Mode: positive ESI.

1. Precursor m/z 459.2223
266.102	76
238.106	92
220.095	12
194.079	15
165.053	32	C9H9O3+
150.061	12
149.058	100	C9H9O2+
147.043	20	C9H7O2+
132.065	20
131.048	91
123.043	40
116.069	11
103.052	17	C8H7+
86.059	24
Identity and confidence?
[M+H]+ of C22H34O10; a weak lead is CC1=CC(=O)CC(C)(C)C1CCC(C)OC1OC(COC(=O)CC(=O)O)C(O)C(O)C1O or something close to it. Likely class: Fatty Acyls. This scan alone may not settle the call. (p = 0.64). It comes off at 265 s.
Structure candidates for C22H34O10 [M+H]+, most likely first: 0.64 CC1=CC(=O)CC(C)(C)C1CCC(C)OC1OC(COC(=O)CC(=O)O)C(O)C(O)C1O; 0.36 something else

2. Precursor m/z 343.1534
297.111	7	C18H17O4+ loss of C2H6O
279.100	4	C18H15O3+ loss of C2H8O2
269.079	6	C16H13O4+ loss of C4H10O
256.067	14
255.064	100	C15H11O4+ loss of C5H12O
251.105	4	C17H15O2+ loss of C3H8O3
243.062	3
242.056	10
227.070	3
161.058	8	C10H9O2+ loss of C10H14O3
149.058	9	C9H9O2+ loss of C11H14O3
137.058	5	C8H9O2+
131.048	6
123.042	19
What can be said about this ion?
Best ion formula, uncertain: C20H23O5+. (p = 0.76). It comes off at 267 s.

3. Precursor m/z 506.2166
506.218	100	C29H32NO7+ precursor
504.203	10
465.176	9
460.175	15	C27H26NO6+ loss of C2H6O
444.180	7	C27H26NO5+ loss of C2H6O2
309.075	42	C18H13O5+ loss of C11H19NO2
270.076	11	C15H12NO4+
263.068	8	C17H11O3+
163.038	15	C9H7O3+
162.089	10	C10H12NO+
149.058	12	C9H9O2+
147.043	26	C9H7O2+
131.048	9
123.043	17
Identity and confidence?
Ion C29H32NO7+, likely [M+H]+ of C29H31NO7; structure open. This scan alone may not settle the call. (p = 0.71). It comes off at 269 s.

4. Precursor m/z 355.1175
296.099	19
295.095	100	C18H15O4+ loss of C2H4O2
277.085	12	C18H13O3+ loss of C2H6O3
255.064	12	C15H11O4+ loss of C5H8O2
185.058	19	C12H9O2+ loss of C8H10O4
173.057	17	C11H9O2+ loss of C9H10O4
163.038	20	C9H7O3+ loss of C11H12O3
157.062	20	C11H9O+ loss of C9H10O5
148.049	36
147.042	40	C9H7O2+
137.021	37	C7H5O3+
136.048	13
135.042	27	C8H7O2+
123.043	46
What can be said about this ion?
Ion C20H19O6+, likely [M+H]+ of C20H18O6; structure open. (p = 0.86). It comes off at 270 s.
Structure candidates for C20H18O6 [M+H]+, most likely first: 0.25 Cyclokievitone, CC1(C)C=Cc2c(cc(O)c3c2OCC(c2ccc(O)cc2O)C3=O)O1; 0.75 something else

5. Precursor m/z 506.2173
506.217	100	C29H32NO7+ precursor
466.181	4
465.178	13
464.170	4	C26H26NO7+ loss of C3H6
461.179	6
460.175	19	C27H26NO6+ loss of C2H6O
432.181	3	C26H26NO5+ loss of C3H6O2
419.135	9
394.165	5	C23H24NO5+ loss of C6H8O2
316.117	5	C17H18NO5+ loss of C12H14O2
271.081	5
270.075	13	C15H12NO4+
258.075	9	C14H12NO4+
257.067	5
Identity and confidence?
Ion C29H32NO7+, likely [M+H]+ of C29H31NO7; structure open. (p = 0.76). It comes off at 272 s.

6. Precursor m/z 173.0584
173.059	100	C11H9O2+ precursor
156.054	3
155.056	52
147.045	7
145.063	13	C10H9O+ loss of CO
144.055	5
129.046	4
128.057	5
127.052	51	C10H7+ loss of CH2O2
126.044	19
115.054	18	C9H7+ loss of C2H2O2
105.044	4
103.053	10	C8H7+ loss of C3H2O2
91.053	6	C7H7+ loss of C4H2O2
Best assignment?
Composition C11H9O2+; not identified further. (p = 1.00). It comes off at 273 s.

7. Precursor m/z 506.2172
506.217	100	C29H32NO7+ precursor
489.210	12
488.206	34	C29H30NO6+ loss of H2O
460.176	22	C27H26NO6+ loss of C2H6O
442.164	15	C27H24NO5+ loss of C2H8O2
321.134	20
320.128	17	C20H18NO3+ loss of C9H14O4
294.111	12	C18H16NO3+
282.112	8	C17H16NO3+
270.111	16	C16H16NO3+
229.072	8
167.069	27	C9H11O3+
139.038	29	C7H7O3+
123.043	8
What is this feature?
Best ion formula, uncertain: C29H32NO7+. (p = 0.65). It comes off at 275 s.

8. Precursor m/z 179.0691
163.037	6	C9H7O3+ loss of CH4
161.059	5	C10H9O2+ loss of H2O
147.042	4
134.068	5
133.063	100	C9H9O+ loss of CH2O2
131.048	6
123.044	4
119.046	8
118.040	57
105.067	4
103.052	12	C8H7+ loss of C2H4O3
91.055	4	C7H7+ loss of C3H4O3
90.044	6
89.037	4
What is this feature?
[M+H]+ of C10H10O3; a weak lead is 4-Methoxycinnamic acid, COc1ccc(C=CC(=O)O)cc1 or something close to it. Likely class: Cinnamic acids and derivatives. (p = 0.59). It comes off at 275 s.
Structure candidates for C10H10O3 [M+H]+, most likely first: 0.44 4-Methoxycinnamic acid, COc1ccc(C=CC(=O)O)cc1; 0.56 something else

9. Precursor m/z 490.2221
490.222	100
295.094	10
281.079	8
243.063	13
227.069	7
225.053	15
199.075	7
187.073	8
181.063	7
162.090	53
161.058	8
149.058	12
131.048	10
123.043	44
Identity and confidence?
Formula candidates: C29H32NO6+, score 0.17; C26H36NO6S+, score 0.14. It comes off at 277 s.

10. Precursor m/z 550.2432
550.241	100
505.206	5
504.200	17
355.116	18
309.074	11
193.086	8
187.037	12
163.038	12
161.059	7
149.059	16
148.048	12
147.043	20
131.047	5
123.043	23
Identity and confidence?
Losses from the precursor: C2H6O to 504.200. Formula candidates: C31H36NO8+, score 0.16. It comes off at 279 s.

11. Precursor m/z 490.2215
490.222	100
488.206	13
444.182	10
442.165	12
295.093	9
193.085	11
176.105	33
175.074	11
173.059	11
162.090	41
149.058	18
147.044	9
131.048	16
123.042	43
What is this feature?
Formula candidates: C29H32NO6+, score 0.23; C26H36NO6S+, score 0.13. It comes off at 279 s.

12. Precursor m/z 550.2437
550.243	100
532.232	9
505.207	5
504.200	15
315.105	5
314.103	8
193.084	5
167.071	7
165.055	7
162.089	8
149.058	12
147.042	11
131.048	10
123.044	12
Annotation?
Losses from the precursor: H2O to 532.232, C2H6O to 504.200. Formula candidates: C24H40NO13+, score 0.63; C28H40NO8S+, score 0.17. If C24H40NO13+: fragments: 532.232 C24H38NO12+, 504.200 C22H34NO12+, 315.105 C14H19O8+, 314.103 C10H20NO10+, 193.084 C11H13O3+, 162.089 C10H12NO+, 149.058 C9H9O2+, 147.042 C9H7O2+. It comes off at 281 s.

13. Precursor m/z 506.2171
506.217	74	C29H32NO7+ precursor
489.209	35
488.207	100	C29H30NO6+ loss of H2O
460.175	22	C27H26NO6+ loss of C2H6O
442.165	34	C27H24NO5+ loss of C2H8O2
430.161	23	C26H24NO5+ loss of C3H8O2
429.155	45
428.150	52	C26H22NO5+ loss of C3H10O2
321.133	11
320.128	35	C20H18NO3+ loss of C9H14O4
308.127	19	C19H18NO3+ loss of C10H14O4
294.111	19	C18H16NO3+
139.038	12	C7H7O3+
123.042	24
Which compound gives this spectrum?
Ion C29H32NO7+, likely [M+H]+ of C29H31NO7; structure open. This scan alone may not settle the call. (p = 0.71). It comes off at 281 s.

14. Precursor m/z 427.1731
427.173	100	C24H27O7+ precursor
384.146	14
295.096	17	C18H15O4+ loss of C6H12O3
277.086	10	C18H13O3+ loss of C6H14O4
245.031	10
227.020	32
209.009	24
191.002	12
175.074	13	C11H11O2+
173.058	26	C11H9O2+
161.058	20	C10H9O2+
153.054	61	C8H9O3+
131.049	10
123.042	38
Identity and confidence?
Best ion formula, uncertain: C24H27O7+. (p = 0.57). It comes off at 282 s.

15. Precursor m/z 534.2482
534.247	10	C31H36NO7+ precursor
490.212	7
489.210	37
488.207	100	C29H30NO6+ loss of C2H6O
442.163	6
430.160	4
429.155	11
428.150	12
321.130	6
320.128	22	C20H18NO3+
282.114	3
270.112	4
167.070	7	C9H11O3+
139.037	4	C7H7O3+
What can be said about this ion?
Ion C31H36NO7+, likely [M+H]+ of C31H35NO7; structure open. (p = 0.81). It comes off at 286 s.

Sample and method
Source given for the study: food metagenome
MS platform: maXis
Extract: ethanol
Method: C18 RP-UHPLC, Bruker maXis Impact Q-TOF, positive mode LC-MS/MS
Material: food and beverage
Dataset: Global Foodomics dataset 3500
